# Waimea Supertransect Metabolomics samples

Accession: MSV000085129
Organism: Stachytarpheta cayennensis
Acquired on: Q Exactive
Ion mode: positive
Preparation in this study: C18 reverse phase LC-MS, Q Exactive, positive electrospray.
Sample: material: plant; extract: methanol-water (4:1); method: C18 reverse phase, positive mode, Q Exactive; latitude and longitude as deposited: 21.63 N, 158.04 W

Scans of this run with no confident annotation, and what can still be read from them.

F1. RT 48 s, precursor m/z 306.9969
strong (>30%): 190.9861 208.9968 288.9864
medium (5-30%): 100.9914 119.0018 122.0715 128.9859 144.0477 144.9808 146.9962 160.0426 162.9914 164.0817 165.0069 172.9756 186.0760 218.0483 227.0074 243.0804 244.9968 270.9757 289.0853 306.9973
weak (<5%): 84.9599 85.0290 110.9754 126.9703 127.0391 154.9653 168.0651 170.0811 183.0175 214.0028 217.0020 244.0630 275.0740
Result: Likely metal adduct ion. Confidence 0.57.

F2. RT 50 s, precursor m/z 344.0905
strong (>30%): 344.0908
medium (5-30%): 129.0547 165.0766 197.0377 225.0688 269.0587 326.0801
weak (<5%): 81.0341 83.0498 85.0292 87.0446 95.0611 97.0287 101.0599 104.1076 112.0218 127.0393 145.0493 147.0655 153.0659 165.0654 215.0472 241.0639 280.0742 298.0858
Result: C13H18N3O6S+; most likely C13H17N3O6S as [M+H]+. No structure assigned. Confidence 0.73.
Peak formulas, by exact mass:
  85.0292 C4H5O2+
  87.0446 C4H7O2+
  101.0599 C5H9O2+
  129.0547 C6H9O3+
  147.0655 C6H11O4+
  153.0659 C7H9N2O2+
  165.0766 C6H13O5+
  197.0377 C8H9N2O2S+
  225.0688 C10H13N2O2S+
  241.0639 C10H13N2O3S+
  269.0587 C11H13N2O4S+ (loss of C2H5NO2)
  298.0858 C12H16N3O4S+ (loss of CH2O2)
  326.0801 C13H16N3O5S+ (loss of H2O)
  344.0908 C13H18N3O6S+ precursor

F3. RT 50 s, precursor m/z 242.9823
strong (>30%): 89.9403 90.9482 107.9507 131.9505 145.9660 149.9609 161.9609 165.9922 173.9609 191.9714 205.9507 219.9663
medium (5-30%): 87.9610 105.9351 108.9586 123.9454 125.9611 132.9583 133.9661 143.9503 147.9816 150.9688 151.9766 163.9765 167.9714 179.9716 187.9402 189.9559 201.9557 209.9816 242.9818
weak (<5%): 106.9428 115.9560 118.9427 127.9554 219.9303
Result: Likely inorganic or metal-containing ion. Confidence 0.80.

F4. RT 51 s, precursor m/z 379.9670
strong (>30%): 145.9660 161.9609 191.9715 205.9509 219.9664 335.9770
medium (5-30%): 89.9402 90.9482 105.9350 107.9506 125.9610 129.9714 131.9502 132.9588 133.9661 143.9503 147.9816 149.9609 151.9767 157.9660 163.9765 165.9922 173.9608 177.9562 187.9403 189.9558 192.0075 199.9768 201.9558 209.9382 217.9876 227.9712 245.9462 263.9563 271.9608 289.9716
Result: Likely inorganic or metal-containing ion. Confidence 0.80.

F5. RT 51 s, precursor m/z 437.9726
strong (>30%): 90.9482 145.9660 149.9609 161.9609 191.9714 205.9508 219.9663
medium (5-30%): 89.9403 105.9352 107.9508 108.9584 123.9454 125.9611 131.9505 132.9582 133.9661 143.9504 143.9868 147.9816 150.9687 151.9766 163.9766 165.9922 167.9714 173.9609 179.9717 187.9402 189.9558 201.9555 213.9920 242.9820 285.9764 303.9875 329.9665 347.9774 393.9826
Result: Likely inorganic or metal-containing ion. Confidence 0.80.

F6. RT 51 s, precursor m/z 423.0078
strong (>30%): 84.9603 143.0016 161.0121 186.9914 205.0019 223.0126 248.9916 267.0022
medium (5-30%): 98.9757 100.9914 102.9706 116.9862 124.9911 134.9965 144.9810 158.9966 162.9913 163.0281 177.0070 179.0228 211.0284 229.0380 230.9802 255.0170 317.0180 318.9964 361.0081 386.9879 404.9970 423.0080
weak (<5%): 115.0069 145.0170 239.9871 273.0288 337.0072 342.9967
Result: Likely metal adduct ion. Confidence 0.62.

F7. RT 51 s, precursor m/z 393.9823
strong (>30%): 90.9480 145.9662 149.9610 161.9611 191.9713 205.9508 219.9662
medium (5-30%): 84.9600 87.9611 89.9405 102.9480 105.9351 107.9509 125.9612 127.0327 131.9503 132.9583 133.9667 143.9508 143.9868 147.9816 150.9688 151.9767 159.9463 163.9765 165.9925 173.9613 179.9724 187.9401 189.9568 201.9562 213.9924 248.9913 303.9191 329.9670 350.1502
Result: Likely inorganic or metal-containing ion. Confidence 0.80.

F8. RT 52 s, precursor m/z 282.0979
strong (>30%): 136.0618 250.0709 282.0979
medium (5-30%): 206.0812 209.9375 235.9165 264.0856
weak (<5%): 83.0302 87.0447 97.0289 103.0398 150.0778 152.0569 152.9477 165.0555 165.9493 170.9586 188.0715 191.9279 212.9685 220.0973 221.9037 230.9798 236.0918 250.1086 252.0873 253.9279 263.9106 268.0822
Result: Tentative composition C13H16NO6+.

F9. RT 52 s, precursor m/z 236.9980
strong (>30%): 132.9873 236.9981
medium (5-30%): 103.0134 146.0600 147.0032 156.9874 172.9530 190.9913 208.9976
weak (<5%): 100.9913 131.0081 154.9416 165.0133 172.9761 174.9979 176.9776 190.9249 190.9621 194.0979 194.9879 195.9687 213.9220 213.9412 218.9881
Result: Likely inorganic or metal-containing ion. A better scan would help confirm this. Confidence 0.78.

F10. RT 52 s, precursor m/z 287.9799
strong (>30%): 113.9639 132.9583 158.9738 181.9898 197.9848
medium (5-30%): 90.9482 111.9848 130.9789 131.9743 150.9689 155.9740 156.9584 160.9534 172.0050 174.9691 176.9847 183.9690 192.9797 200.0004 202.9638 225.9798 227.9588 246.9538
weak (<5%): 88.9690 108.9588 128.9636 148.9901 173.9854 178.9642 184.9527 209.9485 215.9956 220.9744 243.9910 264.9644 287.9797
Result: Likely inorganic or metal-containing ion. Confidence 0.80.

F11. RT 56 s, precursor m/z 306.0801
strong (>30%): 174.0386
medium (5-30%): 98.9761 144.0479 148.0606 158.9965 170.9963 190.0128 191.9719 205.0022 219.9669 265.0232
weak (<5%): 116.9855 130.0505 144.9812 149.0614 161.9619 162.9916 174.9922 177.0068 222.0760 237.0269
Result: C10H13N5NaO5+; most likely C10H13N5O5 as [M+Na]+. No structure assigned. This ion alone may not settle the call. Confidence 0.87.
Peak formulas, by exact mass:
  148.0606 C5H10NO4+
  174.0386 C5H5N5NaO+

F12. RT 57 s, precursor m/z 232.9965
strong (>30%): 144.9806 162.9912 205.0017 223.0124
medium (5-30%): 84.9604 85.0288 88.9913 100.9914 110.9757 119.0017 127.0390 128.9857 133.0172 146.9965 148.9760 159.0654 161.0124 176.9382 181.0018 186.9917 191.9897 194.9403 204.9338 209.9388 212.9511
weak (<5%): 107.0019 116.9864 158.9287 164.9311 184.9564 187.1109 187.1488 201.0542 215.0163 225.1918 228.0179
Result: Likely calcium adduct ion: CaC6H9O7+. Confidence 0.89.

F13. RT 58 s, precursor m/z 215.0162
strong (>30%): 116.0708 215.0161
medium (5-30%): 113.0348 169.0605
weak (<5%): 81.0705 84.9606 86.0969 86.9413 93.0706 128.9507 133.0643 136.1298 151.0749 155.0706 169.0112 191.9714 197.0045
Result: Tentative composition C6H8NaO7+.

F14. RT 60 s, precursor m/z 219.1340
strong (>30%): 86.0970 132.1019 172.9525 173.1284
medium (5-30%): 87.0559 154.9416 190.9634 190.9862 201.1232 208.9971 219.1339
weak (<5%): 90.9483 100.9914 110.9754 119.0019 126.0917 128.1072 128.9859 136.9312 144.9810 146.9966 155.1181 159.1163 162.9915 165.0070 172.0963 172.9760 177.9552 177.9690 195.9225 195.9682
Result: [M+H]+ of C9H18N2O4; a weak lead is Serylleucine, CC(C)CC(NC(=O)C(N)CO)C(=O)O or something close to it. Class: Carboxylic acids and derivatives. A better scan would help confirm this. Confidence 0.54.
Peak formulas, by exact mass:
  86.0970 C5H12N+
  87.0559 C3H7N2O+
  132.1019 C6H14NO2+ (loss of C3H5NO2)
  173.1284 C8H17N2O2+ (loss of CH2O2)
  201.1232 C9H17N2O3+ (loss of H2O)
  219.1339 C9H19N2O4+ precursor
Candidates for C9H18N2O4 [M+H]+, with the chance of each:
  Serylleucine, CC(C)CC(NC(=O)C(N)CO)C(=O)O 31%
  Ser-Ile, CCC(C)C(NC(=O)C(N)CO)C(=O)O 8%
  CC(C)CC(NC(=O)C(O)CN)C(=O)O 3%
  something else 58%

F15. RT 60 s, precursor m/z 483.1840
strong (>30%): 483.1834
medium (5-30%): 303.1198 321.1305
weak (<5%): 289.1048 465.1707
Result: Tentative composition C21H32NaO11+. Confidence 0.78.
Peak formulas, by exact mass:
  303.1198 C15H20NaO5+
  321.1305 C15H22NaO6+
  483.1834 C21H32NaO11+ precursor

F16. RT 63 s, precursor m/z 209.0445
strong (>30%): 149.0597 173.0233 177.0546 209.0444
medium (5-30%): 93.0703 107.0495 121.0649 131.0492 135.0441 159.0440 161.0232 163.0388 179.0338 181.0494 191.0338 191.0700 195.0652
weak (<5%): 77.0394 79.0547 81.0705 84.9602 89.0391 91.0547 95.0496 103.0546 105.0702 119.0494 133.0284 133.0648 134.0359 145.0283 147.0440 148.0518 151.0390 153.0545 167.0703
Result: Composition C10H9O5+; not identified further. Confidence 0.99.
Peak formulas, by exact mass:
  79.0547 C6H7+
  91.0547 C7H7+
  93.0703 C7H9+
  107.0495 C7H7O+
  121.0649 C8H9O+ (loss of C2O4)
  131.0492 C9H7O+ (loss of CH2O4)
  133.0284 C8H5O2+ (loss of C2H4O3)
  135.0441 C8H7O2+ (loss of C2H2O3)
  145.0283 C9H5O2+ (loss of CH2O2 + H2O)
  161.0232 C9H5O3+ (loss of CH4O2)
  163.0388 C9H7O3+ (loss of CH2O2)
  179.0338 C9H7O4+ (loss of CH2O)
  181.0494 C9H9O4+ (loss of CO)
  191.0338 C10H7O4+ (loss of H2O)
  209.0444 C10H9O5+ precursor
